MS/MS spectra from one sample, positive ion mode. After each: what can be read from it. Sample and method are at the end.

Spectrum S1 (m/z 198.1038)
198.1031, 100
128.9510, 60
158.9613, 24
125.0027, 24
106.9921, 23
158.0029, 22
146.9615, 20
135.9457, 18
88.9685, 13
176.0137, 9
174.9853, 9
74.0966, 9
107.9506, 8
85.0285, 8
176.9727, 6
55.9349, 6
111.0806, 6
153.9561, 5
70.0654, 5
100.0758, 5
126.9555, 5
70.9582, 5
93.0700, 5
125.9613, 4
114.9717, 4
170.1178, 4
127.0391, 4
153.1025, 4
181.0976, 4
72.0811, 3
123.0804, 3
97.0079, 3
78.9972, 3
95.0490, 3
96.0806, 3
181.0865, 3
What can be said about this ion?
Fragments with one fitting formula: 96.0806 C6H10N+, 93.0700 C7H9+, 72.0811 C4H10N+, 70.0654 C4H8N+. RT 123 s.

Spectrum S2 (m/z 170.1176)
99.0805, 100 C6H11O+ (loss of C3H5NO)
148.9771, 79
130.9668, 67
72.0446, 65 C3H6NO+ (loss of C6H10O)
100.1121, 51 C6H14N+ (loss of C3H2O2)
125.0963, 46 C8H13O+ (loss of CH3NO)
111.0805, 46 C7H11O+ (loss of C2H5NO)
109.0649, 36 C7H9O+ (loss of C2H7NO)
89.0710, 36
170.1176, 36 precursor
107.0857, 33 C8H11+ (loss of CH5NO2)
111.0442, 32 C6H7O2+ (loss of C3H9N)
153.0911, 25 C9H13O2+ (loss of NH3)
81.0700, 22 C6H9+ (loss of C3H7NO2)
123.0805, 20 C8H11O+ (loss of CH5NO)
88.9526, 20
93.0700, 20 C7H9+ (loss of C2H7NO2)
83.0857, 18 C6H11+ (loss of C3H5NO2)
125.9612, 17
89.9400, 15
112.0758, 15 C6H10NO+ (loss of C3H6O)
107.9504, 15
96.0808, 14 C6H10N+ (loss of C3H6O2)
55.0547, 13 C4H7+ (loss of C5H9NO2)
58.0656, 12 C3H8N+ (loss of C6H8O2)
72.0811, 11 C4H10N+ (loss of C5H6O2)
84.0445, 10 C4H6NO+ (loss of C5H10O)
110.0682, 10
142.1467, 10
95.0855, 10 C7H11+ (loss of C2H5NO2)
98.0601, 10 C5H8NO+ (loss of C4H8O)
70.0655, 9 C4H8N+ (loss of C5H8O2)
69.0702, 9 C5H9+ (loss of C4H7NO2)
126.0551, 9 C6H8NO2+ (loss of C3H8)
109.1012, 8 C8H13+ (loss of CH3NO2)
148.0189, 8
Identity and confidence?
Tentative composition C9H16NO2+. RT 124 s.

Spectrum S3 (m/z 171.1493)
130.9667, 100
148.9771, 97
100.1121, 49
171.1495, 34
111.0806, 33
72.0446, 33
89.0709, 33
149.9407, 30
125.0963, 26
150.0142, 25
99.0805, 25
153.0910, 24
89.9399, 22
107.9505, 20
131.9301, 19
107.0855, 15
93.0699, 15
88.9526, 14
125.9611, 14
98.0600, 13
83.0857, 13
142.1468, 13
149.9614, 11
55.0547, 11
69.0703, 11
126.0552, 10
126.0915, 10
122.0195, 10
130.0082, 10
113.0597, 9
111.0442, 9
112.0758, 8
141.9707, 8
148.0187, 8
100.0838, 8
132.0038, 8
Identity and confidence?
Tentative composition C9H19N2O+. This scan alone may not settle the call. Much of the strong signal is not assigned to this ion. RT 124 s.

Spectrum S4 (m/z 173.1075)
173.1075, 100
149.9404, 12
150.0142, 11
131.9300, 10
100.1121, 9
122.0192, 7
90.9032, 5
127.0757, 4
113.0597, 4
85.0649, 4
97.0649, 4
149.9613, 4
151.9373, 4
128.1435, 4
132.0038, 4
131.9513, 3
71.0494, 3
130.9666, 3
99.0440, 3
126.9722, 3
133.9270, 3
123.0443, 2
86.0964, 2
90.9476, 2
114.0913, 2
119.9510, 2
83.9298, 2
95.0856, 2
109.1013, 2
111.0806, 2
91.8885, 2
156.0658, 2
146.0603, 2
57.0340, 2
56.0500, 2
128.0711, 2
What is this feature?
Fragments with one fitting formula: 109.1013 C8H13+, 95.0856 C7H11+. RT 125 s.

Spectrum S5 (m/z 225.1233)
95.0604, 100 C5H7N2+ (loss of C6H10O3)
90.9766, 28
58.0656, 15 C3H8N+ (loss of C8H9NO3)
113.0598, 5 C6H9O2+ (loss of C5H8N2O)
86.0965, 4 C5H12N+ (loss of C6H5NO3)
113.9639, 4
96.0638, 4
225.1236, 4 precursor
114.9565, 3
84.0446, 3
184.9694, 2
161.9691, 2
165.0544, 2
121.0648, 2
156.9751, 2
158.9641, 2
82.0025, 2
126.0552, 2
What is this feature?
Tentative composition C11H17N2O3+. RT 126 s.

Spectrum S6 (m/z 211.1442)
211.1443, 100 precursor
179.1181, 60 C10H15N2O+ (loss of CH4O)
59.0496, 29 C3H7O+ (loss of C8H12N2O)
149.0599, 24
105.0337, 13 C7H5O+ (loss of C4H14N2O)
151.1230, 10 C9H15N2+ (loss of C2H4O2)
139.1231, 9 C8H15N2+ (loss of C3H4O2)
180.1216, 7
99.0441, 7 C5H7O2+ (loss of C6H12N2)
195.0767, 5
193.1341, 5 C11H17N2O+ (loss of H2O)
88.0757, 5 C4H10NO+ (loss of C7H9NO)
95.0491, 5 C6H7O+ (loss of C5H12N2O)
117.0912, 5 C6H13O2+ (loss of C5H6N2)
80.9480, 4
95.0605, 4 C5H7N2+ (loss of C6H12O2)
133.1016, 4 C10H13+ (loss of CH6N2O2)
70.0655, 4 C4H8N+ (loss of C7H11NO2)
93.0700, 4 C7H9+ (loss of C4H10N2O2)
107.0857, 4 C8H11+ (loss of C3H8N2O2)
193.9306, 4
150.0632, 3
84.0445, 3 C4H6NO+ (loss of C7H13NO)
86.0965, 3 C5H12N+ (loss of C6H7NO2)
57.0339, 3 C3H5O+ (loss of C8H14N2O)
151.1117, 3 C10H15O+ (loss of CH4N2O)
135.0809, 3 C9H11O+ (loss of C2H8N2O)
153.0914, 3 C9H13O2+ (loss of C2H6N2)
98.0601, 3 C5H8NO+ (loss of C6H11NO)
169.1225, 3 C10H17O2+ (loss of CH2N2)
193.1436, 3
187.9168, 3
89.0599, 2
167.0815, 2
138.0912, 2
125.0712, 2
Which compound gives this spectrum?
Ion C11H19N2O2+, likely [M+H]+ of C11H18N2O2; structure open. RT 126 s.

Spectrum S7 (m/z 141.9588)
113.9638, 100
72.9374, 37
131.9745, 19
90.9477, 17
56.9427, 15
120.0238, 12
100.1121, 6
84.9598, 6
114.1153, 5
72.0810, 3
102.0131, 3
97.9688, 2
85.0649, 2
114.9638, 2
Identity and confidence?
Reads as inorganic or metal-containing ion. RT 127 s.

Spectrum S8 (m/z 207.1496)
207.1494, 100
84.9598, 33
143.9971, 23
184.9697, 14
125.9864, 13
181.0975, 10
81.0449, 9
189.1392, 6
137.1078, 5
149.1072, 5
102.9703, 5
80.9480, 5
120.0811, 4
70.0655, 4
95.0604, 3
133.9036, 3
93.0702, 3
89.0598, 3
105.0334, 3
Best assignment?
Tentative composition C12H19N2O+. RT 127 s.

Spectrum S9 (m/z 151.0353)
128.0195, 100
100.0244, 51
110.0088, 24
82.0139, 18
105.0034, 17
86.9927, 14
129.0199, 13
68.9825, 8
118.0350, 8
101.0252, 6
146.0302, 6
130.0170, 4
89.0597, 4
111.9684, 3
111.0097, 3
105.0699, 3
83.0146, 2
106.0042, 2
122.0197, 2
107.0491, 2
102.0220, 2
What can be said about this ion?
Likely magnesium adduct ion: MgC5H7N2O2+. RT 128 s.

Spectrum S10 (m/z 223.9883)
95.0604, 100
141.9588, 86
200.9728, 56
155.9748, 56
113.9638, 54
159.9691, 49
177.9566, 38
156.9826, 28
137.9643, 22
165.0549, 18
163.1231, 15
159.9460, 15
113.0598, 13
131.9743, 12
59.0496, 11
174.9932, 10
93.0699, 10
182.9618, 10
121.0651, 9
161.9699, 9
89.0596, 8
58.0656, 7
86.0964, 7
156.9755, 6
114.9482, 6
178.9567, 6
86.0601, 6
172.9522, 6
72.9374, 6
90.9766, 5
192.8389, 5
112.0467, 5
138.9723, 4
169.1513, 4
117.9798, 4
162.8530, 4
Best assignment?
Reads as inorganic or metal-containing ion. RT 129 s.

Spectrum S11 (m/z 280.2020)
222.1489, 100 C13H20NO2+ (loss of C2H6N2)
280.2021, 22 precursor
223.1523, 17
251.1759, 15 C14H23N2O2+ (loss of CH3N)
221.1646, 9 C13H21N2O+ (loss of C2H5NO)
237.1600, 5 C13H21N2O2+ (loss of C2H5N)
82.9450, 4
90.9766, 4
58.0656, 4
What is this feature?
Tentative composition C15H26N3O2+. RT 130 s.

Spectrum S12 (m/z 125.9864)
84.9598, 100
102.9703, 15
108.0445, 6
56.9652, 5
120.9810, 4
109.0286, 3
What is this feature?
Likely calcium adduct ion: CaC3H4NO2+. RT 130 s.

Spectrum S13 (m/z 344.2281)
89.0598, 100 C4H9O2+ (*CCOCCO)
133.0861, 64 C6H13O3+ (*CCOCCOCCO)
327.2018, 24 C14H31O8+ (loss of NH3)
274.7546, 8
177.1125, 8 C8H17O4+ (*CCOCCOCCOCCO)
307.9893, 6
144.0877, 6
285.7212, 6
201.9340, 6
90.0633, 6
200.0919, 6
321.7593, 6
160.1614, 6
286.0609, 5
90.0363, 5
What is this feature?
[M+NH4]+ of C14H30O8, probably heptaethylene glycol, OCCOCCOCCOCCOCCOCCOCCO. Class: Organooxygen compounds. This scan alone may not settle the call. RT 132 s.
Candidates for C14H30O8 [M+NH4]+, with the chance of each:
  heptaethylene glycol, OCCOCCOCCOCCOCCOCCOCCO (88%)
  other (12%)

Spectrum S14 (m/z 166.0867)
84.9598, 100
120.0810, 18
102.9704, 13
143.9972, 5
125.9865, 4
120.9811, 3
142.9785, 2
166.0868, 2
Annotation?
The ion is C9H12NO2+. Much of the strong signal is not assigned to this ion. RT 133 s.

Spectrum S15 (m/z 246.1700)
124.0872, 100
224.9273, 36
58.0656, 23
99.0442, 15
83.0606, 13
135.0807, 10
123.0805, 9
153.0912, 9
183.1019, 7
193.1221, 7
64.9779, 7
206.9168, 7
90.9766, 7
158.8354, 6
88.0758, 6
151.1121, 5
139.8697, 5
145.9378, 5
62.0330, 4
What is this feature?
The ion is C12H24NO4+. This scan alone may not settle the call. RT 133 s.

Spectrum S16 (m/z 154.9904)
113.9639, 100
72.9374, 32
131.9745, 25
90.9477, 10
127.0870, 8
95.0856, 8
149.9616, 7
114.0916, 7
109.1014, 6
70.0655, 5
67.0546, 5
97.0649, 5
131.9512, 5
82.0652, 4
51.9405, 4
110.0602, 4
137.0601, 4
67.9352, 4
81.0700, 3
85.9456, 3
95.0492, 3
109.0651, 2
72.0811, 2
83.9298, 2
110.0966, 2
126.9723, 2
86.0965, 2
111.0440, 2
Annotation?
Reads as inorganic or metal-containing ion. RT 134 s.

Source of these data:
Sample metadata: blank or medium control
MassIVE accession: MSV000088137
